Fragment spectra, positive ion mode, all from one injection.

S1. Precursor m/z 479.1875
84.0450 132 C4H6NO+
96.0449 116 C5H6NO+
98.0605 54 C5H8NO+
126.0552 262 C6H8NO2+
127.0586 70
128.0594 44
138.0550 999 C7H8NO2+
139.0585 360
140.0600 171
144.0655 128 C6H10NO3+
145.0691 50
168.0656 159 C8H10NO3+
169.0687 83
170.0704 69
186.0761 153 C8H12NO4+
187.0798 65
188.0806 47
203.1390 39
204.0868 211 C8H14NO5+
205.0903 109
206.0914 142
-> Likely (NAG)(NAM)-None, CC(=O)NC1C(OC2C(CO)OC(O)C(NC(C)=O)C2OC(C)C(=O)O)OC(CO)C(O)C1O or a close isomer (C19H32N2O13, [M+H-H2O]+). Class: Organooxygen compounds. Estimated probability 0.78. RT 178 s.
Chance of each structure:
(NAG)(NAM)-None, CC(=O)NC1C(OC2C(CO)OC(O)C(NC(C)=O)C2OC(C)C(=O)O)OC(CO)C(O)C1O as [M+H-H2O]+ 0.12
(NAG)(anNAM)-None, CC(=O)NC1C(OC2C3COC(O3)C(NC(C)=O)C2OC(C)C(=O)O)OC(CO)C(O)C1O as [M+H]+ 0.04
none of these 0.84

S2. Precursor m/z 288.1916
70.0658 59 C4H8N+
72.0815 999 C4H10N+
73.0848 391
84.0814 36
85.0290 33
86.0606 38
97.0289 32
97.0765 158 C5H9N2+
99.0446 42 C5H7O2+
100.0761 68 C5H10NO+
111.0444 34
114.0553 40
116.0709 46 C5H10NO2+
127.0392 91 C6H7O3+
143.0816 444 C6H11N2O2+
146.0814 52 C6H12NO3+
162.0219 54
171.1492 215 C9H19N2O+
172.1528 427
189.1233 39
190.1271 54
199.1442 76 C10H19N2O2+
200.0920 34
200.1477 179
225.0878 31
-> Likely formula C13H25N3O4 ([M+H]+, ion C13H26N3O4+). A better scan would help confirm this. Estimated probability 0.92. RT 178 s.
Chance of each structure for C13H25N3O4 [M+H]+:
Val-Val-Ala, CC(NC(=O)C(NC(=O)C(N)C(C)C)C(C)C)C(=O)O 0.24
Val-Ala-Val, CC(NC(=O)C(N)C(C)C)C(=O)NC(C(=O)O)C(C)C 0.06
none of these 0.70

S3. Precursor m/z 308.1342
70.0658 999 C4H8N+
83.0610 80
84.0450 171 C4H6NO+
85.0290 126 C4H5O2+
86.0970 88 C5H12N+
87.0445 71 C4H7O2+
88.0400 66 C3H6NO2+
96.0449 73 C5H6NO+
97.0289 157 C5H5O2+
98.0605 242 C5H8NO+
99.0444 65 C5H7O2+
112.0396 70 C5H6NO2+
114.0554 144 C5H8NO2+
115.0395 103 C5H7O3+
116.0710 281 C5H10NO2+
124.0394 99 C6H6NO2+
126.0552 216 C6H8NO2+
132.0654 63 C5H10NO3+
136.0760 92 C8H10NO+
138.0550 344 C7H8NO2+
139.0585 99
140.0596 112
142.0497 165 C6H8NO3+
157.0501 116 C7H9O4+
166.1230 82 C10H16NO+
169.0499 67 C8H9O4+
177.0660 351
178.0696 705
182.1174 151 C10H16NO2+
195.1133 153
202.0716 75 C8H12NO5+
211.1205 71
213.1234 580
228.1239 64 C11H18NO4+
264.1331 77
292.1258 64
-> Likely formula C12H21NO8 ([M+H]+, ion C12H22NO8+). Class: Organooxygen compounds. This ion alone may not settle the call. Estimated probability 0.88. RT 182 s.

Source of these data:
Study organism: Streptomyces
Mass spectrometer: Q Exactive
Genotype: wild type
Extract: methanol
Study: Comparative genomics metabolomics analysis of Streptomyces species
